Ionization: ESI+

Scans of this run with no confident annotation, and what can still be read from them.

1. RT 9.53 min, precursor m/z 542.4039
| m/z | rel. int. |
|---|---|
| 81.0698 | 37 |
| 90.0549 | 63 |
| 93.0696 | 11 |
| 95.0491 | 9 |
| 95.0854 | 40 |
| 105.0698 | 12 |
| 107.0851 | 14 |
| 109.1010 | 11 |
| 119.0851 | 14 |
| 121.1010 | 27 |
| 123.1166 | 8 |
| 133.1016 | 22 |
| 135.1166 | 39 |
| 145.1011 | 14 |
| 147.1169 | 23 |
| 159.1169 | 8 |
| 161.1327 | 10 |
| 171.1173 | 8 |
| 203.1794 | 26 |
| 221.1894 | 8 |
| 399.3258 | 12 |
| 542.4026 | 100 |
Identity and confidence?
By mass alone: 171.1173 C13H15+, 161.1327 C12H17+, 147.1169 C11H15+, 135.1166 C10H15+, 123.1166 C9H15+, 121.1010 C9H13+, 119.0851 C9H11+, 109.1010 C8H13+, 107.0851 C8H11+, 105.0698 C8H9+, 95.0854 C7H11+, 95.0491 C6H7O+, 93.0696 C7H9+, 90.0549 C3H8NO2+, 81.0698 C6H9+.

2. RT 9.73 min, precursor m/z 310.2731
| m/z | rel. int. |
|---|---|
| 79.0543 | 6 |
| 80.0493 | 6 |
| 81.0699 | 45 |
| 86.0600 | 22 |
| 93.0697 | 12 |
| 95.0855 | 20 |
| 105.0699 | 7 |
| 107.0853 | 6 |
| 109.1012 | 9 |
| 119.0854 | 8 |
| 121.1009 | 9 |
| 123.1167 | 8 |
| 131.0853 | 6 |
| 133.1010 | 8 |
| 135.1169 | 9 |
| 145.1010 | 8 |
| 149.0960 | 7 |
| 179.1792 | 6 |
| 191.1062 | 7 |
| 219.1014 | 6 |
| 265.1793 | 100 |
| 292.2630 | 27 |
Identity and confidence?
By mass alone: 135.1169 C10H15+, 123.1167 C9H15+, 121.1009 C9H13+, 109.1012 C8H13+, 107.0853 C8H11+, 105.0699 C8H9+, 95.0855 C7H11+, 93.0697 C7H9+, 86.0600 C4H8NO+, 81.0699 C6H9+, 80.0493 C5H6N+, 79.0543 C6H7+.

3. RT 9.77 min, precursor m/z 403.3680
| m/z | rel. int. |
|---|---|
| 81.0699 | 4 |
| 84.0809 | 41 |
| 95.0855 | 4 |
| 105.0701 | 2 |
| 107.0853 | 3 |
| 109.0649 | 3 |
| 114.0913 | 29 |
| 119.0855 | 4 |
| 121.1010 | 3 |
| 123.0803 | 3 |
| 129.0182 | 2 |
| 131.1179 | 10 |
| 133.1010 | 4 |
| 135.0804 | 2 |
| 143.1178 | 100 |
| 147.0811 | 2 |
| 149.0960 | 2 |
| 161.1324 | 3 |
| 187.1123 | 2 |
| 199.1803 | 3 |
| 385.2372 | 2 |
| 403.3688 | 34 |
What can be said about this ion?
By mass alone: 143.1178 C7H15N2O+, 131.1179 C6H15N2O+, 114.0913 C6H12NO+, 84.0809 C5H10N+. Commonly read as 84.0809 (lysine or pipecolate immonium), though other structures fit.

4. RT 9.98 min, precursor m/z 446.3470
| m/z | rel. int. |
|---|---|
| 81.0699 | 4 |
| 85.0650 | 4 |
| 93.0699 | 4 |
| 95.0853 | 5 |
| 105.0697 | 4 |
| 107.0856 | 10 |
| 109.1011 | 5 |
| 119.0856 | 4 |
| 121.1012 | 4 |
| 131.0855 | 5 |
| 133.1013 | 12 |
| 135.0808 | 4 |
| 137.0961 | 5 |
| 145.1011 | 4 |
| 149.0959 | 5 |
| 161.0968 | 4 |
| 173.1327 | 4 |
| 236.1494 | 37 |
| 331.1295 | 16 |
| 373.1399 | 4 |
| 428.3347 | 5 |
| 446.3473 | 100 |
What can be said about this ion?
By mass alone: 173.1327 C13H17+, 149.0959 C10H13O+, 137.0961 C9H13O+, 135.0808 C9H11O+, 131.0855 C10H11+, 121.1012 C9H13+, 119.0856 C9H11+, 109.1011 C8H13+, 107.0856 C8H11+, 105.0697 C8H9+, 95.0853 C7H11+, 93.0699 C7H9+, 85.0650 C5H9O+, 81.0699 C6H9+.

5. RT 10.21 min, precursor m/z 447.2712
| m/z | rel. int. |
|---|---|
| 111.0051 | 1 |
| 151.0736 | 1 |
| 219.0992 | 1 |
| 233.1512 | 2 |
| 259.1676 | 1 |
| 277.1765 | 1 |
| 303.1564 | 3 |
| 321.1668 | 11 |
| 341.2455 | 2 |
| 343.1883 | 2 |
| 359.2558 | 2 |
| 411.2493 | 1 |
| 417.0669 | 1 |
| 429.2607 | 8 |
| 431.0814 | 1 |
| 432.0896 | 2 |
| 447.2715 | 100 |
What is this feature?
Unknown.

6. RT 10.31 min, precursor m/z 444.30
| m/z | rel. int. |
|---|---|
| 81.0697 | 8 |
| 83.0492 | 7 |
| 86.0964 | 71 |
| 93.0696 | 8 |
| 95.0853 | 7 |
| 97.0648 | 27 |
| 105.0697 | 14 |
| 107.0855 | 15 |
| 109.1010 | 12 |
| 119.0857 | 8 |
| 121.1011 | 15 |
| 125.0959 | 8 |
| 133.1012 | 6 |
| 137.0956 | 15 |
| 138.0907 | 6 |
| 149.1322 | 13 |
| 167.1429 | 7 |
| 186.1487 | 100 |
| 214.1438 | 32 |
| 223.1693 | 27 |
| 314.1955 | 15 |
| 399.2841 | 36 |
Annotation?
By mass alone: 167.1429 C11H19O+, 149.1322 C11H17+, 137.0956 C9H13O+, 125.0959 C8H13O+, 121.1011 C9H13+, 119.0857 C9H11+, 109.1010 C8H13+, 107.0855 C8H11+, 105.0697 C8H9+, 97.0648 C6H9O+, 95.0853 C7H11+, 93.0696 C7H9+, 86.0964 C5H12N+, 83.0492 C5H7O+, 81.0697 C6H9+. Commonly read as 86.0964 (leucine or isoleucine immonium), though other structures fit.

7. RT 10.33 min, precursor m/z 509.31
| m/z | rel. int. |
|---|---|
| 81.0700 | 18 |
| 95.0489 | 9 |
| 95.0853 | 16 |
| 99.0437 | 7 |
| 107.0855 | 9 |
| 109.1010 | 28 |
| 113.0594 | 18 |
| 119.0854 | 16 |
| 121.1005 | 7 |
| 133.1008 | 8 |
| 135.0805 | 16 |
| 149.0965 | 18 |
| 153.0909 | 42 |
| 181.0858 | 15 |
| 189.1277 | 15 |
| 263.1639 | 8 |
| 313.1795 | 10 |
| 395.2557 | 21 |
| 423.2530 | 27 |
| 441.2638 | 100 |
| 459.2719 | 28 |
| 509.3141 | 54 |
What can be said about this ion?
By mass alone: 149.0965 C10H13O+, 135.0805 C9H11O+, 121.1005 C9H13+, 119.0854 C9H11+, 113.0594 C6H9O2+, 109.1010 C8H13+, 107.0855 C8H11+, 99.0437 C5H7O2+, 95.0853 C7H11+, 95.0489 C6H7O+, 81.0700 C6H9+.

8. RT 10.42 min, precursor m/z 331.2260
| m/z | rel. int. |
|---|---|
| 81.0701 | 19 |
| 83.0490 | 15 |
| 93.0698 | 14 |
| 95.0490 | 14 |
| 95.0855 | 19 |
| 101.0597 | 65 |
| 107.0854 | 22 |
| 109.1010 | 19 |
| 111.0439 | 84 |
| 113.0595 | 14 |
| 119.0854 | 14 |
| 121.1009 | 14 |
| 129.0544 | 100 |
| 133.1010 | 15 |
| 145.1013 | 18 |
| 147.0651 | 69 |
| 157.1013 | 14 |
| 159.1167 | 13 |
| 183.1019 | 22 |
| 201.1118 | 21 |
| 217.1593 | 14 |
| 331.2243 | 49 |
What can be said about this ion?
By mass alone: 157.1013 C12H13+, 129.0544 C6H9O3+, 121.1009 C9H13+, 119.0854 C9H11+, 113.0595 C6H9O2+, 111.0439 C6H7O2+, 109.1010 C8H13+, 107.0854 C8H11+, 101.0597 C5H9O2+, 95.0855 C7H11+, 95.0490 C6H7O+, 93.0698 C7H9+, 83.0490 C5H7O+, 81.0701 C6H9+.

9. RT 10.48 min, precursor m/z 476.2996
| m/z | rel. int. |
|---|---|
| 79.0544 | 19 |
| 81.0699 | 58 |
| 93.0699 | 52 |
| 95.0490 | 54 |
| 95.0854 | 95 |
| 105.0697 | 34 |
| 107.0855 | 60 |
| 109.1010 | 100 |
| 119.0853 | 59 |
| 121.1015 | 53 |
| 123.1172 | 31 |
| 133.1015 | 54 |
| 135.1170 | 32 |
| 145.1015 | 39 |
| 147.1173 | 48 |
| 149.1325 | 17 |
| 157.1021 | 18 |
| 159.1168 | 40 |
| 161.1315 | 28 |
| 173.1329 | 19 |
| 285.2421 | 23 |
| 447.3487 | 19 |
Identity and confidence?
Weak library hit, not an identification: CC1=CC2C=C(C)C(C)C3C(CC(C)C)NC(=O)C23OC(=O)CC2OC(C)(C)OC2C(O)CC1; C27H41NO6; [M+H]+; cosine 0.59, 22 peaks. By mass alone: 173.1329 C13H17+, 149.1325 C11H17+, 147.1173 C11H15+, 135.1170 C10H15+, 123.1172 C9H15+, 121.1015 C9H13+, 119.0853 C9H11+, 109.1010 C8H13+, 107.0855 C8H11+, 105.0697 C8H9+, 95.0854 C7H11+, 95.0490 C6H7O+, 93.0699 C7H9+, 81.0699 C6H9+, 79.0544 C6H7+.

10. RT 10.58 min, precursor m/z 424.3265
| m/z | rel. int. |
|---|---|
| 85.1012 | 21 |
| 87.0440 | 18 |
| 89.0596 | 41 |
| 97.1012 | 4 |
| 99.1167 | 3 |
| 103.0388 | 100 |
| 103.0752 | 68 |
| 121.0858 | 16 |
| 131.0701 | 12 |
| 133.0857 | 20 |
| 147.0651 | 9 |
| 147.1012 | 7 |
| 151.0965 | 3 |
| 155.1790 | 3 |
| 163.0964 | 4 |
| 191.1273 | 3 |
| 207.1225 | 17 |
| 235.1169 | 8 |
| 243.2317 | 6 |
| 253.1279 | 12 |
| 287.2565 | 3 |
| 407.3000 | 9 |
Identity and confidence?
By mass alone: 147.1012 C7H15O3+, 147.0651 C6H11O4+, 131.0701 C6H11O3+, 121.0858 C5H13O3+, 103.0752 C5H11O2+, 103.0388 C4H7O3+, 89.0596 C4H9O2+, 87.0440 C4H7O2+, 85.1012 C6H13+. Commonly read as 89.0596 (polyethylene glycol unit), though other structures fit.

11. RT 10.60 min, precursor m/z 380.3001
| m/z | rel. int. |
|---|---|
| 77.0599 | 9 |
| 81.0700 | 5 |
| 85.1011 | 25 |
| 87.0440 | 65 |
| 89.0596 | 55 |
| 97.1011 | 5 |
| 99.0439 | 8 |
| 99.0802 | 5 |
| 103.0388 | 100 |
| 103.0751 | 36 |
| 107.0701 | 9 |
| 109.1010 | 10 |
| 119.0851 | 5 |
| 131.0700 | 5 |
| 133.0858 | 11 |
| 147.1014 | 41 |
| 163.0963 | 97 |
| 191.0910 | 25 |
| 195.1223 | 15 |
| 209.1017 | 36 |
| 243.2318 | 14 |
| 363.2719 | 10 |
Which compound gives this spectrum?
By mass alone: 163.0963 C7H15O4+, 147.1014 C7H15O3+, 109.1010 C8H13+, 107.0701 C4H11O3+, 103.0751 C5H11O2+, 103.0388 C4H7O3+, 99.0439 C5H7O2+, 97.1011 C7H13+, 89.0596 C4H9O2+, 87.0440 C4H7O2+, 85.1011 C6H13+, 77.0599 C3H9O2+. Commonly read as 89.0596 (polyethylene glycol unit), though other structures fit.

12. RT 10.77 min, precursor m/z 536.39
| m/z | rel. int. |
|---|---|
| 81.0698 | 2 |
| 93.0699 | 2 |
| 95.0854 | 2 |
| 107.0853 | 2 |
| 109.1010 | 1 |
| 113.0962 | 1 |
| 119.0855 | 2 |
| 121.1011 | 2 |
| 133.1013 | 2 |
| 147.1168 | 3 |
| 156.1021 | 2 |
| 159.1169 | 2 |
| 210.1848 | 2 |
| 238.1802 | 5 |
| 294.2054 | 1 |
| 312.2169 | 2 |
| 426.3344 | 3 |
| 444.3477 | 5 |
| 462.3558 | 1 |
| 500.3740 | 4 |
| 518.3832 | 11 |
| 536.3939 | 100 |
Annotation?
By mass alone: 156.1021 C8H14NO2+, 147.1168 C11H15+, 121.1011 C9H13+, 119.0855 C9H11+, 113.0962 C7H13O+, 109.1010 C8H13+, 107.0853 C8H11+, 95.0854 C7H11+, 93.0699 C7H9+, 81.0698 C6H9+.

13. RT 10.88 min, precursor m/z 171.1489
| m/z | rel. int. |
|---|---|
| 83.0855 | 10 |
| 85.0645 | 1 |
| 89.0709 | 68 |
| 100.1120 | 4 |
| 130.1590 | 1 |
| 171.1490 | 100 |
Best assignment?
By mass alone: 100.1120 C6H14N+, 89.0709 C3H9N2O+, 83.0855 C6H11+.

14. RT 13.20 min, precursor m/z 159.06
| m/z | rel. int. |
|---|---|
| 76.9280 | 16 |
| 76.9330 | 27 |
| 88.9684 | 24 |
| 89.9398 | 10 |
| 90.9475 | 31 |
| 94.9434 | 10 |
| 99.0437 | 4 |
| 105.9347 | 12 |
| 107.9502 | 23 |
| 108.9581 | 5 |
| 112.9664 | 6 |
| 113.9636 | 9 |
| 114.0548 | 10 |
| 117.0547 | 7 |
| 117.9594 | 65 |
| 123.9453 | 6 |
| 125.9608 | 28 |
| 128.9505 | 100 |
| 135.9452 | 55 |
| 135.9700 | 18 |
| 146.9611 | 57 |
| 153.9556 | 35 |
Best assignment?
No annotation.

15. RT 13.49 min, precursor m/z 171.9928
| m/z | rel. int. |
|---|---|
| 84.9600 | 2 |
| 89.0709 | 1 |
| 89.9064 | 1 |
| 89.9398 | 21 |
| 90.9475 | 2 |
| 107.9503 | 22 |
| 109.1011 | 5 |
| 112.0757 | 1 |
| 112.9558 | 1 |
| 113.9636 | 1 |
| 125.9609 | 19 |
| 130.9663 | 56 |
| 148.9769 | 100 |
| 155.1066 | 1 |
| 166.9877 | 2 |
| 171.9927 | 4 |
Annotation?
Reads as inorganic or metal-containing ion. Estimated probability 0.80.
